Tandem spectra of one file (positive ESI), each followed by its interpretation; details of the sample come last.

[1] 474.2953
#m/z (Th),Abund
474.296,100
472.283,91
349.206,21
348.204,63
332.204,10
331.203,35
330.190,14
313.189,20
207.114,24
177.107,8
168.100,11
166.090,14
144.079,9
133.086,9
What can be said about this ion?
By mass alone: 133.086 C6H13O3+. Formula: undetermined. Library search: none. Observed at 3.9 min.

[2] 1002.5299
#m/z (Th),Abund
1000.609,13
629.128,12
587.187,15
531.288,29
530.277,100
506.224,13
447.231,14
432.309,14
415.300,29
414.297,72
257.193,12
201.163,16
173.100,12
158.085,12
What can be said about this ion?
Formula: undetermined. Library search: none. Observed at 4.2 min.

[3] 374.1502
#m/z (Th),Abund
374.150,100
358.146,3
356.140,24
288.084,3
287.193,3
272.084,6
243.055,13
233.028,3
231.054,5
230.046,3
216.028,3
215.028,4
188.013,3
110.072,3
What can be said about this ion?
Ion formula probably C19H21FN3O4+. (p = 0.56). Observed at 3.9 min.
Peak formulas, by exact mass: 216.028 C11H6NO4+ | 272.084 C16H13FO3+• | 356.140 C19H19FN3O3+
Ranked candidates for C19H20FN3O4 [M+H]+: N-acetylciprofloxacin, CC(=O)N1CCN(c2cc3c(cc2F)c(=O)c(C(=O)O)cn3C2CC2)CC1 22% | other 78%

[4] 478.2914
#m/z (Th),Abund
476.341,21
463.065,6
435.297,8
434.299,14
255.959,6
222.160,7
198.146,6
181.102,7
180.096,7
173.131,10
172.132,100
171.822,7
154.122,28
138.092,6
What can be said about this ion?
Ion formula probably C25H40N3O6+. (p = 0.53). Observed at 3.7 min.
Peak formulas, by exact mass: 154.122 C9H16NO+ | 172.132 C9H18NO2+ | 222.160 C12H20N3O+ | 434.299 C24H40N3O4+

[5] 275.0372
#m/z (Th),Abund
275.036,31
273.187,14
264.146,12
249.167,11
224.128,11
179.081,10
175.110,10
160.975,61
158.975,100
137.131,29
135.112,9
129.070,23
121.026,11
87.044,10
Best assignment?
Ion formula probably C16H13Cl2+. This scan alone may not settle the call. Observed at 4.7 min.

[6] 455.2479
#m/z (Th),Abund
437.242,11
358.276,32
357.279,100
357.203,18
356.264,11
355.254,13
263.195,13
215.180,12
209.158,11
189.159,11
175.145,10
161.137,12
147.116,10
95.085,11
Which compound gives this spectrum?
By mass alone: 147.116 C11H15+, 95.085 C7H11+. Formula: undetermined. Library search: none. Observed at 4.3 min.

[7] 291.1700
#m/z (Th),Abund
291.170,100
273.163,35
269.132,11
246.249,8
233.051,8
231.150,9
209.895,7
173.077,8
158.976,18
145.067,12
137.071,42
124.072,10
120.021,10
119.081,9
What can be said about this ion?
C16H23N2O3+; most likely C16H22N2O3 as [M+H]+. No structure assigned. Observed at 4.4 min.

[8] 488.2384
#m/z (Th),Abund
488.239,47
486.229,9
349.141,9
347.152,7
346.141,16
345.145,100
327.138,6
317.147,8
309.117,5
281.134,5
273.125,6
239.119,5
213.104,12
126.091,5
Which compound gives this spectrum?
The ion is C25H34N3O7+. This scan alone may not settle the call. (p = 0.91). Observed at 3.8 min.
Peak formulas, by exact mass: 126.091 C7H12NO+ | 281.134 C10H21N2O7+ | 327.138 C23H19O2+ | 345.145 C18H21N2O5+ | 346.141 C22H20NO3+ | 349.141 C22H21O4+ | 488.239 C25H34N3O7+ (precursor)

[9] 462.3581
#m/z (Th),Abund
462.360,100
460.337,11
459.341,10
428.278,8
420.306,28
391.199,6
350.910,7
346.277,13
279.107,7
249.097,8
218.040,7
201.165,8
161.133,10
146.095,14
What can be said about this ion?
By mass alone: 146.095 C10H12N+. Formula: undetermined. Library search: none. Observed at 3.8 min.

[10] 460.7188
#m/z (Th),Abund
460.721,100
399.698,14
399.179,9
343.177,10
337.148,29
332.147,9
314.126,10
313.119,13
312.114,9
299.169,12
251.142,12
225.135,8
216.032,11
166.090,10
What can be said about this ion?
Formula: undetermined. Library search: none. Observed at 4.6 min.

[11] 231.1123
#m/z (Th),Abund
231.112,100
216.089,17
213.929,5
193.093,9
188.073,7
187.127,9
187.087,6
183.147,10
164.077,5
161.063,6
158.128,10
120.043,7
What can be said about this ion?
Ion formula probably C13H15N2O2+. Observed at 3.8 min.

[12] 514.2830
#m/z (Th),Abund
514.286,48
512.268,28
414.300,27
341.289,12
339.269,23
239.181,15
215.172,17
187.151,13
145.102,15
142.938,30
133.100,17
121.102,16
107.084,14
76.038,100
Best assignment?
Tentatively Sulfoglycolithocholic acid, CC(CCC(=O)NCC(=O)O)C1CCC2C3CCC4CC(OS(=O)(=O)O)CCC4(C)C3CCC12C (C26H43NO7S, [M+H]+). (p = 0.56). Observed at 4.4 min.
Peak formulas, by exact mass: 76.038 C2H6NO2+ | 107.084 C8H11+ | 133.100 C10H13+ | 187.151 C11H23S+ | 339.269 C21H39OS+ | 414.300 C26H40NO3+ | 514.286 C26H44NO7S+ (precursor)
Ranked candidates for C26H43NO7S [M+H]+: Sulfoglycolithocholic acid, CC(CCC(=O)NCC(=O)O)C1CCC2C3CCC4CC(OS(=O)(=O)O)CCC4(C)C3CCC12C 56% | other 44%

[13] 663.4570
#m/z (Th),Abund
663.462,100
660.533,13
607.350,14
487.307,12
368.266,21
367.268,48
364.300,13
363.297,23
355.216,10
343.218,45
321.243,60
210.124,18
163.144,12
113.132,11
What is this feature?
By mass alone: 163.144 C7H19N2O2+, 113.132 C8H17+. Formula: undetermined. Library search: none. Observed at 6.7 min.

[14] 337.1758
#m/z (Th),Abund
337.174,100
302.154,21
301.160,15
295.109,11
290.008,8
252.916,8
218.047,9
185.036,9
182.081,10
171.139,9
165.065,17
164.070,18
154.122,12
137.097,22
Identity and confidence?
Ion formula probably C17H25N2O5+. Another ion of the same compound would help confirm this. Observed at 3.8 min.

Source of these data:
Sample origin: Homo sapiens
Acquired on: maXis
Study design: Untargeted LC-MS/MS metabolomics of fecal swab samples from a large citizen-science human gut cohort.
Clinical group: unhealthy (not otherwise specified)
Extract: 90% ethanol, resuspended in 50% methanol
Material: feces
Title: AmericanGut3K dataset
Tags: Fecal
